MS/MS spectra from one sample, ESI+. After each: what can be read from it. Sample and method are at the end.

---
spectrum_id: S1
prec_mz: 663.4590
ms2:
  184.0725: 13
  325.2123: 9  # C20H30NaO2+
  326.2193: 3
  341.2079: 3
  343.2214: 100  # C20H32NaO3+
  344.2261: 20
-> Tentative composition C40H64NaO6+. This scan alone may not settle the call. Observed at 6.9 min.

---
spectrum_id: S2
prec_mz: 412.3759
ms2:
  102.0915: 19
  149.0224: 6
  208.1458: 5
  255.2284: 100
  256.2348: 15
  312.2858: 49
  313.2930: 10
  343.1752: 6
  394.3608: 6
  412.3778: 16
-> Ion formula C25H50NO3+; adduct and structure open. This scan alone may not settle the call. Some main peaks are unassigned, so the spectrum may be mixed. Observed at 7.0 min.

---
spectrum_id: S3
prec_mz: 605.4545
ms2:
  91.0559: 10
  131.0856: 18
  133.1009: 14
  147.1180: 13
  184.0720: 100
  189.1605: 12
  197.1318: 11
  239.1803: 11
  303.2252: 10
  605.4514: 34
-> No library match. No confident formula. By mass alone: 133.1009 C10H13+, 131.0856 C10H11+. Observed at 7.1 min.

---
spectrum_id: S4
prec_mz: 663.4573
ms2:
  184.0735: 8
  325.2115: 17  # C20H30NaO2+
  326.2152: 3
  341.2082: 4
  343.2219: 100  # C20H32NaO3+
  344.2253: 22
  345.2269: 3
-> Ion formula C40H64NaO6+; adduct and structure open. This scan alone may not settle the call. Observed at 7.1 min.

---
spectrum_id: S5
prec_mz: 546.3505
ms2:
  91.0570: 6
  98.9868: 9
  146.9826: 100
  164.9924: 11  # C2H7NaO5P+
  184.0717: 12
  341.3059: 61  # C21H41O3+
  342.3079: 25
  365.2021: 10
  487.2802: 48  # C23H45NaO7P+ (loss of C3H9N)
  488.2795: 14
-> C26H54NNaO7P+; most likely C26H54NO7P as [M+Na]+. No structure assigned. Likely class: Glycerophospholipids. Observed at 7.1 min.

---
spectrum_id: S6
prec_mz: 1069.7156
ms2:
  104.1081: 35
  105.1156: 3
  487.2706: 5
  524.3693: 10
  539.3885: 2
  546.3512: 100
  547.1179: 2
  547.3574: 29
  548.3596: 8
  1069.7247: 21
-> Ion formula C52H108N2NaO14P2+; adduct and structure open. Some main peaks are unassigned, so the spectrum may be mixed. Observed at 7.2 min.

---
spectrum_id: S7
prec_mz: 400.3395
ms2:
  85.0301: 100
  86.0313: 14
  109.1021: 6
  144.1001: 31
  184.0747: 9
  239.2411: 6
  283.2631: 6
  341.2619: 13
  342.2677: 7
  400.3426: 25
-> Ion formula C23H46NO4+; adduct and structure open. This scan alone may not settle the call. Some main peaks are unassigned, so the spectrum may be mixed. Observed at 7.2 min.

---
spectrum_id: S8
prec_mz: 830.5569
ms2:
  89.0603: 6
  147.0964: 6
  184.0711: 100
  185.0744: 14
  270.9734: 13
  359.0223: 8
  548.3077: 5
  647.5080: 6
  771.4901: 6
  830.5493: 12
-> Tentative composition C44H81NO11P+. This scan alone may not settle the call. Observed at 7.5 min.

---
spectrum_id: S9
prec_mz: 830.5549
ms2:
  135.0061: 8
  184.0728: 100
  185.0714: 8
  339.2817: 7
  647.4852: 27  # C39H67O7+ (loss of C5H14NO4P)
  648.4832: 10  # C38H66NO7+ (loss of C6H15O4P)
  669.3162: 7
  771.4785: 22  # C41H72O11P+ (loss of C3H9N)
  772.5108: 7  # C41H75NO10P+ (loss of C3H6O)
  830.5453: 26  # C44H81NO11P+ precursor
-> Tentative composition C44H81NO11P+. Observed at 7.6 min.

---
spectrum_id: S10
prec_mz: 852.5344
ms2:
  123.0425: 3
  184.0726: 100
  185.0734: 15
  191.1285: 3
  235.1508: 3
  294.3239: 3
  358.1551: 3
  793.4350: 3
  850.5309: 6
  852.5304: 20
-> Tentative composition C46H79NO11P+. Likely class: Glycerophospholipids. Observed at 7.9 min.

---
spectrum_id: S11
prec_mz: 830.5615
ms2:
  89.0595: 7
  146.9812: 14
  184.0724: 100
  185.0811: 8  # C9H13O4+
  186.0739: 5
  189.1468: 5  # C10H21O3+
  647.4858: 8
  771.4943: 7  # C45H72O8P+ (loss of C3H9N)
  828.5309: 6
  830.5553: 14
-> Tentative composition C48H81NO8P+. Observed at 8.0 min.

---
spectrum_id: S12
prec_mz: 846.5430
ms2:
  147.0999: 4
  159.1398: 4
  184.0718: 100
  185.0763: 11
  191.1241: 10
  211.0945: 4  # C11H15O4+
  665.4374: 5
  789.4212: 5
  791.4304: 5
  844.5173: 5
-> Tentative composition C44H81NO12P+. Observed at 8.3 min.

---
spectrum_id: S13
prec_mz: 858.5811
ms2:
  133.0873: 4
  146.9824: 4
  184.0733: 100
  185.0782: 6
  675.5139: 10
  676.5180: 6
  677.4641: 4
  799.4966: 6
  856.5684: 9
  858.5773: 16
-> C46H85NO11P+; most likely C46H84NO11P as [M+H]+. No structure assigned. Likely class: Glycerophospholipids. Observed at 8.3 min.

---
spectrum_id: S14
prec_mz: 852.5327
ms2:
  184.0732: 100
  667.4423: 7
  669.4651: 6
  791.4719: 6
  793.4634: 11  # C43H70O11P+ (loss of C3H9N)
  794.4891: 5  # C43H73NO10P+ (loss of C3H6O)
  796.4753: 6  # C42H71NO11P+ (loss of C4H8)
  807.9946: 6
  850.5064: 7
  852.5361: 12  # C46H79NO11P+ precursor
-> Tentative composition C46H79NO11P+. This scan alone may not settle the call. Observed at 8.5 min.

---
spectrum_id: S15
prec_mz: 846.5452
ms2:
  89.0605: 15
  115.0768: 8
  133.0873: 7
  184.0722: 100
  185.0786: 11
  191.1311: 6
  249.1674: 5  # C12H25O5+
  320.0247: 6
  323.2145: 6
  646.3926: 5  # C29H61NO12P+
-> Tentative composition C44H81NO12P+. Observed at 8.5 min.

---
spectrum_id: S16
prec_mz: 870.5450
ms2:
  95.0697: 8
  147.1028: 17
  177.1070: 13
  184.0729: 100
  185.0803: 9  # C9H13O4+
  567.3087: 7  # C30H48O8P+
  729.5088: 7
  804.5639: 7
  868.5283: 8
  870.5461: 15  # C46H81NO12P+ precursor
-> Tentative composition C46H81NO12P+. Observed at 8.5 min.

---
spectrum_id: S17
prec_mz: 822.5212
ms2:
  133.0841: 16
  145.0893: 8
  146.9825: 8
  147.1023: 12  # C7H15O3+
  184.0736: 100
  263.1891: 14
  571.4687: 9  # C37H63O4+
  695.4615: 7  # C39H68O8P+ (loss of C6H9NO2)
  754.5363: 10
  755.5541: 12
-> Tentatively the lipid PS 39:6 (C45H76NO10P, [M+H]+). This scan alone may not settle the call. Observed at 8.6 min.

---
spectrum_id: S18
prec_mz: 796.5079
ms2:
  89.0596: 6
  133.0865: 9
  135.0081: 7
  147.0974: 11
  177.1109: 16
  184.0722: 100
  191.1304: 11
  651.5253: 10
  735.4520: 6  # C39H69NaO9P+ (loss of C2H7NO)
  794.5112: 7
-> Tentative composition C41H76NNaO10P+. This ion alone may not settle the call. Observed at 8.6 min.

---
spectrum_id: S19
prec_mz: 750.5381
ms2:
  87.0446: 8  # C4H7O2+
  89.0635: 10
  120.9673: 17  # C2H2O4P+
  146.9822: 48
  177.1139: 24
  184.0737: 100
  362.2766: 16
  549.4817: 15
  571.4628: 21
  695.4576: 30
-> C43H77NO7P+; most likely C43H78NO8P as [M+H-H2O]+. No structure assigned. Likely class: Glycerophospholipids. Observed at 8.6 min.

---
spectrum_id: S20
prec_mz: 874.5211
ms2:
  89.0605: 10
  101.0641: 6
  133.0860: 12
  145.1226: 7  # C8H17O2+
  147.0987: 12
  177.1176: 6
  184.0714: 100
  185.0829: 9
  191.1247: 6
  754.5271: 6  # C45H72NO8+ (loss of C3H5O3P)
-> Tentative composition C48H77NO11P+. Observed at 8.6 min.

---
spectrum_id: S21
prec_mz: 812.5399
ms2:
  86.0980: 7
  146.9820: 11  # C2H5NaO4P+
  184.0723: 47
  629.4721: 100
  630.4765: 39
  631.4784: 9
  753.4655: 98  # C39H71NaO10P+ (loss of C3H9N)
  754.4682: 41
  755.4722: 12
  812.5389: 90  # C42H80NNaO10P+ precursor
-> Tentatively the lipid PC 34:2;O2 (C42H80NO10P, [M+Na]+). Observed at 8.7 min.

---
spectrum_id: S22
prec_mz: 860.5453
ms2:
  147.1004: 10  # C7H15O3+
  184.0720: 100
  205.1437: 11  # C10H21O4+
  301.2086: 13
  677.4657: 9
  678.4604: 9
  801.4695: 16  # C43H71NaO10P+ (loss of C3H9N)
  802.4650: 12  # C42H70NNaO10P+ (loss of C4H10)
  857.5604: 7
  860.5348: 13  # C46H80NNaO10P+ precursor
-> Tentative composition C46H80NNaO10P+. This scan alone may not settle the call. Observed at 8.8 min.

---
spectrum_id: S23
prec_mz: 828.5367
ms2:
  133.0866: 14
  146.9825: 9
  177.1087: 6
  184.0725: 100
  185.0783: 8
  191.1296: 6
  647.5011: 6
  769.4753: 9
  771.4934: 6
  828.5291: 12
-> [M+H]+ of C44H78NO11P; a weak lead is CCCCCC=CCC1C(=CC2OC2CCCC(=O)OC(COC(=O)CCCCCCCCCCCCCCC)COP(=O)([O-])OCC[N+](C)(C)C)C(=O)CC1O or something close to it. Likely class: Glycerophospholipids. Observed at 8.9 min.
Possible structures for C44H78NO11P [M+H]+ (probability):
- CCCCCC=CCC1C(=CC2OC2CCCC(=O)OC(COC(=O)CCCCCCCCCCCCCCC)COP(=O)([O-])OCC[N+](C)(C)C)C(=O)CC1O, p=40%
- CCC=CCC(O)C=CC1C2CC(OO2)C1CC=CCCCC(=O)OC(COC(=O)CCCCCCCCCCCCCCC)COP(=O)([O-])OCC[N+](C)(C)C, p=6%
- other, p=54%

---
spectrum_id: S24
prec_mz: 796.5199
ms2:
  89.0606: 7
  133.0864: 6
  146.9838: 6  # C4H4O4P+
  147.1019: 16  # C7H15O3+
  177.1073: 7
  184.0720: 100
  185.0784: 20  # C7H14NaO4+
  186.0760: 14
  794.5110: 5
  796.5126: 8
-> Tentative composition C45H76NNaO7P+. This ion alone may not settle the call. Observed at 8.9 min.

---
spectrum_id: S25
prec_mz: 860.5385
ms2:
  133.0837: 14
  147.0993: 9
  184.0731: 100
  185.0768: 11
  677.4722: 21
  678.4663: 13
  799.4414: 8
  801.4689: 29  # C45H70O10P+ (loss of C3H9N)
  802.4630: 18  # C44H69NO10P+ (loss of C4H10)
  860.5392: 25  # C48H79NO10P+ precursor
-> Tentatively the lipid PC 40:9;O2 (C48H78NO10P, [M+H]+). Observed at 8.9 min.

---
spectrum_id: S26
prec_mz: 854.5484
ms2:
  89.0603: 7
  133.0853: 17
  145.1210: 10  # C8H17O2+
  146.9843: 8  # C4H4O4P+
  147.1001: 13  # C7H15O3+
  184.0726: 100
  186.0790: 8
  205.1476: 7
  237.1692: 7  # C11H25O5+
  852.5319: 11
-> Tentative composition C46H81NO11P+. Observed at 8.9 min.

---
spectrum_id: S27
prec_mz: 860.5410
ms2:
  133.0871: 11
  147.1017: 10  # C7H15O3+
  177.1097: 7
  184.0726: 100
  191.1269: 13  # C9H19O4+
  677.4763: 28
  678.4860: 12
  801.4676: 24  # C45H70O10P+ (loss of C3H9N)
  802.4665: 11  # C44H69NO10P+ (loss of C4H10)
  860.5463: 23  # C48H79NO10P+ precursor
-> Tentative composition C48H79NO10P+. Likely class: Glycerophospholipids. Observed at 9.0 min.

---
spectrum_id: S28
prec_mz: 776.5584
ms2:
  133.0888: 27
  146.9822: 100
  147.1013: 14  # C7H15O3+
  159.1389: 13  # C9H19O2+
  184.0733: 67
  191.1266: 10  # C9H19O4+
  385.2787: 19
  575.5000: 34  # C37H67O4+
  597.4826: 71
  721.4811: 61
-> Tentative composition C45H79NO7P+. Observed at 9.0 min.

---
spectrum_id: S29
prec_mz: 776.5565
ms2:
  133.0845: 35
  146.9823: 66
  147.1024: 19  # C7H15O3+
  177.1119: 19
  184.0732: 100
  385.2711: 39
  386.2804: 18
  575.5078: 29
  597.4810: 85
  721.4762: 49
-> Tentative composition C45H79NO7P+. Observed at 9.1 min.

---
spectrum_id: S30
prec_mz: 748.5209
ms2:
  103.0738: 12
  131.0698: 10  # C6H11O3+
  133.0855: 17
  147.1059: 11
  164.0061: 26
  177.1110: 24
  184.0727: 100
  191.1319: 12
  361.2735: 10  # C23H37O3+
  363.2850: 14
-> Tentative composition C43H75NO7P+. This scan alone may not settle the call. Observed at 9.1 min.

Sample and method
Species: Mus musculus
Acquired on: maXis 4G
Material: blood
Extract: methanol-water (7:3)
Treatment: glycocholic acid gavage
Data set: Bile acids gavage experiment
Keywords: bile acids, mice
